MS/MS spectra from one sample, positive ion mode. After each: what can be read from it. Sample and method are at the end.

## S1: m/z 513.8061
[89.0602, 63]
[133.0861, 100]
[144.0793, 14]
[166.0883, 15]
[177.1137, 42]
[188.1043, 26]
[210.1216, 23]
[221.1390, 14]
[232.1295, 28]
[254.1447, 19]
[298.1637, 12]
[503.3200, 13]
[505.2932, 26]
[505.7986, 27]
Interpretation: By mass alone: 133.0861 C6H13O3+, 89.0602 C4H9O2+. It comes off at 216 s.

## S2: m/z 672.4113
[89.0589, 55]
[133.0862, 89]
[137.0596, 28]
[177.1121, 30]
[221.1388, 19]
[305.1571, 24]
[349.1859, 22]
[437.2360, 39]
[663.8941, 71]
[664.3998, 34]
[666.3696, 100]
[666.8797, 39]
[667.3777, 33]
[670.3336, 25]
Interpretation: By mass alone: 133.0862 C6H13O3+. It comes off at 218 s.

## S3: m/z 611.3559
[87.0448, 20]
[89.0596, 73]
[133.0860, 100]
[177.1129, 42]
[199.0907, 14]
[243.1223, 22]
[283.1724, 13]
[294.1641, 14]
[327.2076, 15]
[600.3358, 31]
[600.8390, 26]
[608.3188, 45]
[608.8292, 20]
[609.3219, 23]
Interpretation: By mass alone: 133.0860 C6H13O3+, 89.0596 C4H9O2+. It comes off at 213 s.

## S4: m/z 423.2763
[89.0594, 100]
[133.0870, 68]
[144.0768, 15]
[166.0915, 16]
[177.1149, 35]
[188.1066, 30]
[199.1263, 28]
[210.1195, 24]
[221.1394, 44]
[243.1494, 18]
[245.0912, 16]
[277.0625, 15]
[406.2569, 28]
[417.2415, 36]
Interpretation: By mass alone: 144.0768 C5H10N3O2+, 89.0594 C4H9O2+. It comes off at 206 s.

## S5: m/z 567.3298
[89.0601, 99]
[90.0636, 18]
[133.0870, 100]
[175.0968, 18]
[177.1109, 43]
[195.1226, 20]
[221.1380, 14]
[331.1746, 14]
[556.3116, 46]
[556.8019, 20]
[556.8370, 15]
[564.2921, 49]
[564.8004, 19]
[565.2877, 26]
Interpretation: By mass alone: 89.0601 C4H9O2+. It comes off at 209 s.

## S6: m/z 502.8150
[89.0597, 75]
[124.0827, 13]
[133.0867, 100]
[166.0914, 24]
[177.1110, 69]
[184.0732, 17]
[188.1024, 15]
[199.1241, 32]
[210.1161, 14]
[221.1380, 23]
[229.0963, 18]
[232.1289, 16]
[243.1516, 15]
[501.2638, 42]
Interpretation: By mass alone: 133.0867 C6H13O3+, 89.0597 C4H9O2+. It comes off at 216 s.

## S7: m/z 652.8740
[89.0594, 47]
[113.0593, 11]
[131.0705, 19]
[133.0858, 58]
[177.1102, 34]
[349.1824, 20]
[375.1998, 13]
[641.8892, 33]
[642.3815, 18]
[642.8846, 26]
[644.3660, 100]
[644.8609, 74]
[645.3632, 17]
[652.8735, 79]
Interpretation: By mass alone: 133.0858 C6H13O3+, 131.0705 C6H11O3+, 89.0594 C4H9O2+. It comes off at 215 s.

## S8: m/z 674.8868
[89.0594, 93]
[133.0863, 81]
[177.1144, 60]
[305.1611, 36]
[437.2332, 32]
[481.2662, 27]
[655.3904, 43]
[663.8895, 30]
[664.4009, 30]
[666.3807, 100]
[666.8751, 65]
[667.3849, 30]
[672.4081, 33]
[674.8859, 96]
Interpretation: By mass alone: 133.0863 C6H13O3+, 89.0594 C4H9O2+. It comes off at 217 s.

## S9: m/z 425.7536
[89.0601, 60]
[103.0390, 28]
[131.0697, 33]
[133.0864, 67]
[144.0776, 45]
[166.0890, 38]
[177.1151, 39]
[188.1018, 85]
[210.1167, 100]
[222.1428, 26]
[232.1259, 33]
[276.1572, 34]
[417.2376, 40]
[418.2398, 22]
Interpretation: By mass alone: 133.0864 C6H13O3+, 103.0390 C4H7O3+, 89.0601 C4H9O2+. It comes off at 207 s.

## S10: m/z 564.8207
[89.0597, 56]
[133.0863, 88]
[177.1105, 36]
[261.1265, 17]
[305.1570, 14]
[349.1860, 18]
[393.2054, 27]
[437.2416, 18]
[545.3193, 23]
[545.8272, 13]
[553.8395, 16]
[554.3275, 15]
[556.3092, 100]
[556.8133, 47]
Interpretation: By mass alone: 133.0863 C6H13O3+, 89.0597 C4H9O2+. It comes off at 207 s.

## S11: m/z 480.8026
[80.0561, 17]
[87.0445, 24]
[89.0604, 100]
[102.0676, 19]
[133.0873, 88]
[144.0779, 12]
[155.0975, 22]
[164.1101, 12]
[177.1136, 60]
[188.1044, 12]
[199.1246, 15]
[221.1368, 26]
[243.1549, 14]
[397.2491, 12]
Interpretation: By mass alone: 87.0445 C4H7O2+. It comes off at 215 s.

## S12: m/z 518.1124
[168.0675, 14] C5H11FNO4+
[203.0366, 30] C11H8ClN2+
[205.0371, 9] C7H10ClN2O3+
[289.1025, 6]
[296.0474, 6]
[297.0592, 14] C17H11ClFN2+
[324.0699, 97] C18H12ClFN3+
[325.0691, 14] C16H11N3O5+•
[326.0685, 24] C14H13FNO7+
[327.0691, 5]
[342.0812, 33] C18H14ClFN3O+
[343.0823, 6]
[344.0801, 14] C17H15ClN3O3+
[518.1115, 100] C24H22ClFN3O7+ precursor
Interpretation: Tentatively 1-hydroxymidazolam beta-glucuronide, O=C(O)C1OC(OCc2ncc3n2-c2ccc(Cl)cc2C(c2ccccc2F)=NC3)C(O)C(O)C1O or a related isomer (C24H21ClFN3O7, [M+H]+). Likely class: Benzodiazepines. It comes off at 204 s.
Possible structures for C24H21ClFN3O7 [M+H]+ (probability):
1-hydroxymidazolam beta-glucuronide, O=C(O)C1OC(OCc2ncc3n2-c2ccc(Cl)cc2C(c2ccccc2F)=NC3)C(O)C(O)C1O: 0.64
4-hydroxymidazolam beta-glucuronide, Cc1ncc2n1-c1ccc(Cl)cc1C(c1ccccc1F)=NC2OC1OC(C(=O)O)C(O)C(O)C1O: 0.05
none of these: 0.31

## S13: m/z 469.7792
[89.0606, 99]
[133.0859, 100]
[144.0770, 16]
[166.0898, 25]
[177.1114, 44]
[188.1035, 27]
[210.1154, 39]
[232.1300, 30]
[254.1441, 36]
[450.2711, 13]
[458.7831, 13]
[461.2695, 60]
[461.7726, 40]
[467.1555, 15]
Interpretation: By mass alone: 144.0770 C5H10N3O2+, 133.0859 C6H13O3+. It comes off at 212 s.

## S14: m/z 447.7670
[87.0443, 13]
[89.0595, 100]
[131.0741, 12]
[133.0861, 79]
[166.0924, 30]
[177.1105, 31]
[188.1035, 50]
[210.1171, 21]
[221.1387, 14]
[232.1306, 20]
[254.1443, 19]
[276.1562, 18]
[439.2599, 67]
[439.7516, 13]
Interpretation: By mass alone: 133.0861 C6H13O3+, 89.0595 C4H9O2+, 87.0443 C4H7O2+. It comes off at 208 s.

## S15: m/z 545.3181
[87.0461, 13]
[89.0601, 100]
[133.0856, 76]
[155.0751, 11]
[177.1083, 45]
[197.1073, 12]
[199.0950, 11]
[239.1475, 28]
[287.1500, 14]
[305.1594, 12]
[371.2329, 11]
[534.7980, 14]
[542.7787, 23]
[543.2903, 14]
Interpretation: Best ion formula, uncertain: C24H49O13+. A better scan would help confirm this. It comes off at 207 s.

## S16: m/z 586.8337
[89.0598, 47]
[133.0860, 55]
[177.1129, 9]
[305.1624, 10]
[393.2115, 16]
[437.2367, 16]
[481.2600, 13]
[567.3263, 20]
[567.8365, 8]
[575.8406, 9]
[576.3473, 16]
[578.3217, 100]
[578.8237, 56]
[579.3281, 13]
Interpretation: By mass alone: 133.0860 C6H13O3+, 89.0598 C4H9O2+. It comes off at 209 s.

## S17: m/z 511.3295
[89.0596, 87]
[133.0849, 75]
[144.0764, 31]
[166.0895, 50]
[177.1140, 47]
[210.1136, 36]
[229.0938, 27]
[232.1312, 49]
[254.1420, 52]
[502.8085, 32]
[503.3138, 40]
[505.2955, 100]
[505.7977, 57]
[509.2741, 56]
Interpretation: By mass alone: 89.0596 C4H9O2+. It comes off at 217 s.

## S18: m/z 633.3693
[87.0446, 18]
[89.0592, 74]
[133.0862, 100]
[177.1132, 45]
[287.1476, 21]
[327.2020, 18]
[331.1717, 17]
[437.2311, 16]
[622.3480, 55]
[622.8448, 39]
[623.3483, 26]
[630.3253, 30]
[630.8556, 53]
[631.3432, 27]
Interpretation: Best ion formula, uncertain: C28H57O15+. A better scan would help confirm this. It comes off at 215 s.

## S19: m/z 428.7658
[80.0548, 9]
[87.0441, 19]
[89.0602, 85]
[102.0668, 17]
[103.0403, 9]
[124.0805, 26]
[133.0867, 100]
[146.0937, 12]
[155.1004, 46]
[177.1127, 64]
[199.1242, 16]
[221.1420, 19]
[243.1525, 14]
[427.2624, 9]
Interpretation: By mass alone: 133.0867 C6H13O3+, 102.0668 C3H8N3O+, 89.0602 C4H9O2+, 87.0441 C4H7O2+. It comes off at 209 s.

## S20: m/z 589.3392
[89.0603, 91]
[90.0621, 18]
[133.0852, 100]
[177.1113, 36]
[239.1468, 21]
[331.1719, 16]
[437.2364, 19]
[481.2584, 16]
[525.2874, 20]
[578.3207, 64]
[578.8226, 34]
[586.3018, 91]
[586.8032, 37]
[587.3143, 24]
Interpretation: By mass alone: 89.0603 C4H9O2+. It comes off at 210 s.

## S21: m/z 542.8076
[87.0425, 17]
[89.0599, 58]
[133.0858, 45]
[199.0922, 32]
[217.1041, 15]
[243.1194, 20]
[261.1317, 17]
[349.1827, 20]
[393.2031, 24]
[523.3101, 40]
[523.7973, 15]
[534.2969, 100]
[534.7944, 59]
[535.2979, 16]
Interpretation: By mass alone: 133.0858 C6H13O3+, 89.0599 C4H9O2+. It comes off at 204 s.

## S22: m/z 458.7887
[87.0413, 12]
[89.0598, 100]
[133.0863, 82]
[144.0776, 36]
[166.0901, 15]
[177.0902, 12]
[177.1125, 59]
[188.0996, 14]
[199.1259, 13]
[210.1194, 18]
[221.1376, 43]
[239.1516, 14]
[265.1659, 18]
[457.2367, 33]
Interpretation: By mass alone: 133.0863 C6H13O3+, 89.0598 C4H9O2+. It comes off at 211 s.

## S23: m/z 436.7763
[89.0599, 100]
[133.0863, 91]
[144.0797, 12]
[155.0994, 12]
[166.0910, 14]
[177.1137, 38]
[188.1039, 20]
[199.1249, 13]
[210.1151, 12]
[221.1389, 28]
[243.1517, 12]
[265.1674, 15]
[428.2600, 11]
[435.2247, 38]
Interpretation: By mass alone: 133.0863 C6H13O3+, 89.0599 C4H9O2+. It comes off at 208 s.

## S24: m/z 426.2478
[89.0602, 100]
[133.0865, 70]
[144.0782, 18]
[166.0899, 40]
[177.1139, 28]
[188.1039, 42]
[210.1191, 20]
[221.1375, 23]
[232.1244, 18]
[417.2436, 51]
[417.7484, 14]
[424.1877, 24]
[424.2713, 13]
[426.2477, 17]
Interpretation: By mass alone: 133.0865 C6H13O3+, 89.0602 C4H9O2+. It comes off at 205 s.

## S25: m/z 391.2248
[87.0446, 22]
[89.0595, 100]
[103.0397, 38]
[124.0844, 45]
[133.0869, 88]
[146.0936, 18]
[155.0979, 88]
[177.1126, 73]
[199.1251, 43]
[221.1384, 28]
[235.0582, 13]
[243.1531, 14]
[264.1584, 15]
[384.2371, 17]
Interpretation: Likely magnesium adduct ion: MgC14H36N2O7Na+. It comes off at 205 s.

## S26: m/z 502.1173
[133.0851, 8]
[170.0641, 5]
[203.0705, 4] C12H11O3+
[291.1139, 21]
[292.1248, 6] C18H15FN3+
[309.0606, 9]
[326.0856, 100] C18H14ClFN3+
[327.0886, 21]
[328.0847, 38] C17H15ClN3O2+
[502.1160, 72] C24H22ClFN3O6+ precursor
Interpretation: Tentatively Cc1n2c(c[n+]1C1OC(C(=O)[O-])C(O)C(O)C1O)CN=C(c1ccccc1F)c1cc(Cl)ccc1-2 (C24H21ClFN3O6, [M+H]+). Likely class: Benzodiazepines. It comes off at 210 s.
Possible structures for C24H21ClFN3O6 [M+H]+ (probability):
Cc1n2c(c[n+]1C1OC(C(=O)[O-])C(O)C(O)C1O)CN=C(c1ccccc1F)c1cc(Cl)ccc1-2: 0.64
none of these: 0.36

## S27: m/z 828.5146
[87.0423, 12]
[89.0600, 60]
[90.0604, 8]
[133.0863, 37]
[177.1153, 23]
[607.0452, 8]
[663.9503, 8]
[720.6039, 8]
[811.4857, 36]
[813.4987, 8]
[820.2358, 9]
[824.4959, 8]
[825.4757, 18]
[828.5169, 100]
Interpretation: Best ion formula, uncertain: C36H78NO19+. A better scan would help confirm this. It comes off at 207 s.

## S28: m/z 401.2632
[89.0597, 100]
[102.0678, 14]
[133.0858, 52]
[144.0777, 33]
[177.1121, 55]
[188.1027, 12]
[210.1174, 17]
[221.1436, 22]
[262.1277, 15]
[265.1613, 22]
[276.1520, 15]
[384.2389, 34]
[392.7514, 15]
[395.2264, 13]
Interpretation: By mass alone: 133.0858 C6H13O3+, 89.0597 C4H9O2+. It comes off at 203 s.

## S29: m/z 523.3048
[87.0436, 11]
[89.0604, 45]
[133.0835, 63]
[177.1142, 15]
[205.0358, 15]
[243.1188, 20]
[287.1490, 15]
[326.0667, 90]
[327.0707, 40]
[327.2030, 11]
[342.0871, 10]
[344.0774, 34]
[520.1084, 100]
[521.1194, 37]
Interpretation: Best ion formula, uncertain: C32H43O6+. A better scan would help confirm this. Much of the strong signal is not assigned to this ion. It comes off at 205 s.

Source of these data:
Organism: Homo sapiens
MS platform: maXis impact HD
Material: stool (fecal swab)
Method: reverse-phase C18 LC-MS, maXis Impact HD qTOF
Extract: 90% ethanol-water
Project: American Gut Phase 1 - Metabolomics
Accession: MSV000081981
